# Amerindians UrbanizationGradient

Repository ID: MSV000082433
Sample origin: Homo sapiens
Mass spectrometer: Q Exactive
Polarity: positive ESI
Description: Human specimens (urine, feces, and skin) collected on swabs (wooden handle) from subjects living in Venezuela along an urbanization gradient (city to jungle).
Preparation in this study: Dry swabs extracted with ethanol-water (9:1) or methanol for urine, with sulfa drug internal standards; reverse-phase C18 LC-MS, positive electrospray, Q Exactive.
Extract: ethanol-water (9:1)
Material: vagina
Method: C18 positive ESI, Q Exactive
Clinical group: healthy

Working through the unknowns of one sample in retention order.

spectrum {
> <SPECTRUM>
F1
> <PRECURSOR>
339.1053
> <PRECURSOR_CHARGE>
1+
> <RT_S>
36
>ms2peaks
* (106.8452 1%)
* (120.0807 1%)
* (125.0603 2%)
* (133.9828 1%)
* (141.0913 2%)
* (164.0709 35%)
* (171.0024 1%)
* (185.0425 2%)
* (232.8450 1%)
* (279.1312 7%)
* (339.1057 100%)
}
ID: Best ion formula, uncertain: C14H20NaO8+. This scan alone may not settle the call.

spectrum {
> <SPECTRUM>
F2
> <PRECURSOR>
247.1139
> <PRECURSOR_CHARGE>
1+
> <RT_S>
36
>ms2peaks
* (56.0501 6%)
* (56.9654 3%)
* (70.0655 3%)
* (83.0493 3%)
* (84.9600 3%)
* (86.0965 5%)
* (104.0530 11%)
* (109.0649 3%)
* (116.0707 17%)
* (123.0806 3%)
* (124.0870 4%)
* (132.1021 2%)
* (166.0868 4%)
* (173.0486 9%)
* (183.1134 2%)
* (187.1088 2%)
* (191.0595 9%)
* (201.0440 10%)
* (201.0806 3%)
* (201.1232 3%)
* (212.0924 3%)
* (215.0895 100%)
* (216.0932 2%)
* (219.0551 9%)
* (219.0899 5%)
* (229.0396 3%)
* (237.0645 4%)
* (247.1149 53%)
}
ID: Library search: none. No confident formula.

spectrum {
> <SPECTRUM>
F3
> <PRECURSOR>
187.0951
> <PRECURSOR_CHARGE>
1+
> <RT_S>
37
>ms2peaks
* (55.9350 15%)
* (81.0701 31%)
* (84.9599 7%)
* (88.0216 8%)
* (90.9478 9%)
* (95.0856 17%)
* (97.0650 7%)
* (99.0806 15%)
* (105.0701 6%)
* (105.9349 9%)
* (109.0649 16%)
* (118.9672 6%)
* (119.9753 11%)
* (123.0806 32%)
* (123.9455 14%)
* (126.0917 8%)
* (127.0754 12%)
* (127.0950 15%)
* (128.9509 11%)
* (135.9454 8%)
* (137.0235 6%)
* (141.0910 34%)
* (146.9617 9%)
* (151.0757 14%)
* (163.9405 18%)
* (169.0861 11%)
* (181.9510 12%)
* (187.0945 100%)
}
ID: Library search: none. No confident formula. Small ions: 127.0754 C7H11O2+, 126.0917 C7H12NO+, 123.0806 C8H11O+, 109.0649 C7H9O+, 99.0806 C6H11O+, 97.0650 C6H9O+, 95.0856 C7H11+, 81.0701 C6H9+.

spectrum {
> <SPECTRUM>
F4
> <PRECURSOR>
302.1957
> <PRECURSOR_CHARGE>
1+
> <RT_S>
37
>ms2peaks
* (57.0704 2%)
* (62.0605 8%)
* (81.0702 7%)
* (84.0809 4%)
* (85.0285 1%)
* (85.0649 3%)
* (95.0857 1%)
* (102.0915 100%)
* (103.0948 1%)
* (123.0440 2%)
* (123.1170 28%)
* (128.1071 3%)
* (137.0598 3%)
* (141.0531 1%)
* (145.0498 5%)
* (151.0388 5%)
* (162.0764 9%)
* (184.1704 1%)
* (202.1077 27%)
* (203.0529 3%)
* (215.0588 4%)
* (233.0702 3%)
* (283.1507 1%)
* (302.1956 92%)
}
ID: Tentatively CC1(C)CC(OC(=O)CCC(=O)O)CC(C)(C)N1CCO or a related isomer (C15H27NO5, [M+H]+).
Peak assignments: 62.0605 C2H8NO+; 81.0702 C6H9+; 84.0809 C5H10N+; 102.0915 C5H12NO+; 123.1170 C9H15+; 145.0498 C6H9O4+; 151.0388 C8H7O3+; 162.0764 C6H12NO4+; 202.1077 C9H16NO4+; 302.1956 precursor
Candidates for C15H27NO5 [M+H]+, with the chance of each: CC1(C)CC(O)CC(C)(C)N1CCOC(=O)CCC(=O)O 0.30; CC1(C)CC(OC(=O)CCC(=O)O)CC(C)(C)N1CCO 0.30; other 0.40

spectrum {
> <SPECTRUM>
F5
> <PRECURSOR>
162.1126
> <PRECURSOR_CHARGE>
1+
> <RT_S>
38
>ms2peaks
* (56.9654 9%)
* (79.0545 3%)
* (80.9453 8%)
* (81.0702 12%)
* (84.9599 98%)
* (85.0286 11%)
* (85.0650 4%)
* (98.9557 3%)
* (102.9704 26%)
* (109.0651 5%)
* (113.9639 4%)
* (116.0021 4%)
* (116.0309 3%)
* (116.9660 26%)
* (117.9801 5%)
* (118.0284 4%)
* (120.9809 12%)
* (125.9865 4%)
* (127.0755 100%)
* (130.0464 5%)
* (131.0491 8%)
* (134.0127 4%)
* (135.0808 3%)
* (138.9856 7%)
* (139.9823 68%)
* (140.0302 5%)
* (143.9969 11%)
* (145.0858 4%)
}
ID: Likely formula C7H12O3 ([M+NH4]+, ion C7H16NO3+). Much of the strong signal is not assigned to this ion.

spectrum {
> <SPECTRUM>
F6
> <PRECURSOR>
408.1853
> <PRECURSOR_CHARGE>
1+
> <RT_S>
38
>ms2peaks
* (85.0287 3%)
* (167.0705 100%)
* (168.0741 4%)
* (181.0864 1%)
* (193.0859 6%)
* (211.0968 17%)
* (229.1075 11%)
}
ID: Tentatively COc1cc(CC(O)CO)cc(OC)c1OC1OC(CO)C(O)C(O)C1O or a related isomer (C17H26O10, [M+NH4]+).
Peak assignments: 167.0705 C9H11O3+; 193.0859 C11H13O3+; 211.0968 C11H15O4+; 229.1075 C11H17O5+
Candidates for C17H26O10 [M+NH4]+, with the chance of each: COc1cc(CC(O)CO)cc(OC)c1OC1OC(CO)C(O)C(O)C1O 0.53; Todatriol glucoside, COc1cc(CC(O)COC2OC(CO)C(O)C(O)C2O)cc(O)c1OC 0.10; COc1cc(CC(O)COC2OC(CO)C(O)C(O)C2O)cc(OC)c1O 0.06; other 0.31

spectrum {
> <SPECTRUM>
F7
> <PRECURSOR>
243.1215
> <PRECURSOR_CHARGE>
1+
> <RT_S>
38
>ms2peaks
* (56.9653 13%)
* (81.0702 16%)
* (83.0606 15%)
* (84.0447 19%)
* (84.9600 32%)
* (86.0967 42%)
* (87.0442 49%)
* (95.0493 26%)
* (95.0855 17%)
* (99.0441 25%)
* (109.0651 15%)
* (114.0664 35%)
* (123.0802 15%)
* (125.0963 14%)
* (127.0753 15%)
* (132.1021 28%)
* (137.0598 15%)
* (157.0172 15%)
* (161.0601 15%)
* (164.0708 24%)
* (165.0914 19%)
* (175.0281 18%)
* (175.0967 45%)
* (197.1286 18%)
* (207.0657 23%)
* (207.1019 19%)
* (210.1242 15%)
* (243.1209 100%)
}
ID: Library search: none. No confident formula. Small ions: 132.1021 C6H14NO2+, 125.0963 C8H13O+, 109.0651 C7H9O+, 95.0855 C7H11+, 95.0493 C6H7O+, 87.0442 C4H7O2+, 86.0967 C5H12N+, 84.0447 C4H6NO+, 83.0606 C4H7N2+, 81.0702 C6H9+. Possible markers: 86.0967 (leucine or isoleucine immonium), 84.0447 (glutamate or glutamine fragment).

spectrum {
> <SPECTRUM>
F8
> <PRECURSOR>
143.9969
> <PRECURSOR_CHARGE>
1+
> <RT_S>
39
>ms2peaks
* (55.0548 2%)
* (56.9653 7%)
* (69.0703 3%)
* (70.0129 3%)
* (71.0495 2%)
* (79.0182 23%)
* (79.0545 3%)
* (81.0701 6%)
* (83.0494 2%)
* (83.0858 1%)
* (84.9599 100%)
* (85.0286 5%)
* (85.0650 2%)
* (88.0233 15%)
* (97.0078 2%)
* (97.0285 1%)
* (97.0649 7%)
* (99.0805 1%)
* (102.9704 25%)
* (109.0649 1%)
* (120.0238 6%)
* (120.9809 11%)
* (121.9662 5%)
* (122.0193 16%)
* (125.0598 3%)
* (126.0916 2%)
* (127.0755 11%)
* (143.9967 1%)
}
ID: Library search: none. No confident formula. Small ions: 79.0182 C5H3O+.
